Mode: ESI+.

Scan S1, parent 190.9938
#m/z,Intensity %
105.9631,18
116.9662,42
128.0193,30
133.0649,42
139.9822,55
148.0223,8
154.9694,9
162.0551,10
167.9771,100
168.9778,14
Likely inorganic or metal-containing ion. RT = 1.4 min

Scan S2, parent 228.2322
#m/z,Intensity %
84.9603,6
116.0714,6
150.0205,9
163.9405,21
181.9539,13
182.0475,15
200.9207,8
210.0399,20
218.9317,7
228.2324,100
Tentative composition C14H30NO+. A better scan would help confirm this. RT = 1.4 min

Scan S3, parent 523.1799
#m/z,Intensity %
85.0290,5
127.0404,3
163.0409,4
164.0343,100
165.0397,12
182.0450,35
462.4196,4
Likely DIBOA + O-Hex-Hex, O=C1C(OC2OC(CO)C(OC3OC(CO)C(O)C(O)C3O)C(O)C2O)Oc2ccccc2N1O or a close isomer (C20H27NO14, [M+NH4]+). Likely class: Benzoxazines. RT = 1.4 min.
Candidates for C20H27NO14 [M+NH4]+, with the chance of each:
DIBOA + O-Hex-Hex, O=C1C(OC2OC(CO)C(OC3OC(CO)C(O)C(O)C3O)C(O)C2O)Oc2ccccc2N1O: 0.36
O=C1C(OC2OC(COC3OC(CO)C(O)C(O)C3O)C(O)C(O)C2O)Oc2ccccc2N1O (in silico): 0.03
other: 0.61
Peak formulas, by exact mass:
85.0290 C4H5O2+
164.0343 C8H6NO3+
182.0450 C8H8NO4+

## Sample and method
Organism: Zea mays
Instrument: Q-Exactive
Preparation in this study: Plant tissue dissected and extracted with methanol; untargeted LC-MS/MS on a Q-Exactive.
Extract: methanol
Material: corn plant tissue
Treatment: untreated control
Project: Corn-Bacillus Interaction V
MassIVE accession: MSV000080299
